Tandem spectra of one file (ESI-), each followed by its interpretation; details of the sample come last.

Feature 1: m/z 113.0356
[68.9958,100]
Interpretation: Ion C4H5N2O2-, likely [M-H]- of C4H6N2O2; structure open. Much of the strong signal is not assigned to this ion. The spectrum may be mixed. It comes off at 0.5 min. Collision energy 60.

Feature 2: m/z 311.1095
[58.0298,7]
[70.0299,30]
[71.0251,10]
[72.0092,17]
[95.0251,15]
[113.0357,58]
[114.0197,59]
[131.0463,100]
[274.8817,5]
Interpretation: Neutral losses: C6H12O6 to 131.0463. Fragments with one fitting formula: 114.0197 C4H4NO3-, 113.0357 C4H5N2O2-, 95.0251 C4H3N2O-, 72.0092 C2H2NO2-, 71.0251 C2H3N2O-, 70.0299 C3H4NO-, 58.0298 C2H4NO-. Formula: undetermined. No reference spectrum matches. It comes off at 0.5 min. Collision energy 60.

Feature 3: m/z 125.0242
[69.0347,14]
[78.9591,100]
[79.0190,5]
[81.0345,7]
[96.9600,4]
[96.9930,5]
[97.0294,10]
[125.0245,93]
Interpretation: Composition C6H5O3-; not identified further. Possibly formed in the source. It comes off at 0.7 min. Collision energy 60.

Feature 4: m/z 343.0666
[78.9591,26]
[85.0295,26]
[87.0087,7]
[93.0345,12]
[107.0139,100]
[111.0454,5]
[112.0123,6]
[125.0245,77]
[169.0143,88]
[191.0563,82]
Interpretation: Likely Theogallin, O=C(OC1CC(O)(C(=O)O)CC(O)C1O)c1cc(O)c(O)c(O)c1 or a close isomer (C14H16O10, [M-H]-). Class: Organooxygen compounds. It comes off at 0.7 min. Collision energy 60.
Peak assignments: 85.0295 = C4H5O2-; 87.0087 = C3H3O3-; 93.0345 = C6H5O-; 111.0454 = C6H7O2-; 125.0245 = C6H5O3-; 169.0143 = C7H5O5- (loss of C7H10O5); 191.0563 = C7H11O6- (loss of C7H4O4)
Candidates for C14H16O10 [M-H]-, with the chance of each: 4-O-Galloylquinic acid, O=C(OC1C(O)CC(O)(C(=O)O)CC1O)c1cc(O)c(O)c(O)c1, p=30%; Theogallin, O=C(OC1CC(O)(C(=O)O)CC(O)C1O)c1cc(O)c(O)c(O)c1, p=24%; O=C(OC1(C(=O)O)CC(O)C(O)C(O)C1)c1cc(O)c(O)c(O)c1, p=7%; none of these, p=39%

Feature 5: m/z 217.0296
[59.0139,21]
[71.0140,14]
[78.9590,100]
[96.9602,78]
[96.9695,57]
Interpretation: Likely inorganic or metal-containing ion. It comes off at 0.5 min. Collision energy 60.

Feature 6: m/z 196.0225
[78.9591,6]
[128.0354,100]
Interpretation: Ion formula probably C6H7NNaO5-. Another ion of the same compound would help confirm this. It comes off at 0.7 min. Collision energy 60.
Peak assignments: 128.0354 = C5H6NO3- (loss of CHNaO2)

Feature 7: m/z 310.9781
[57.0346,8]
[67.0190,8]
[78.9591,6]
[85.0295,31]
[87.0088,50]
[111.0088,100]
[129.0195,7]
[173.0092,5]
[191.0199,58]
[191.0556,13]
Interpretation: Fragments with one fitting formula: 87.0088 C3H3O3-, 85.0295 C4H5O2-, 67.0190 C4H3O-, 57.0346 C3H5O-. Formula: undetermined. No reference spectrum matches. It comes off at 0.7 min. Collision energy 60.

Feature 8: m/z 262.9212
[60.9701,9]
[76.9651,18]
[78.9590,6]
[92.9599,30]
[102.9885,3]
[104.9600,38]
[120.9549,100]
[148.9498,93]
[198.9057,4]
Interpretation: Likely inorganic or metal-containing ion. The spectrum may be mixed. It comes off at 0.4 min. Collision energy 60.

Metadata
Sample origin: Quercus ilex
Mass spectrometer: Thermo Q Exactive Orbitrap
Sample: time: day 12; method: negative mode; treatment: combined stress (P. cinnamomi inoculation plus drought); material: leaf; chromatography: Reversed phase; ACQUITY UPLC BEH C18 (100 x 2.1mm,1.7um)
Study: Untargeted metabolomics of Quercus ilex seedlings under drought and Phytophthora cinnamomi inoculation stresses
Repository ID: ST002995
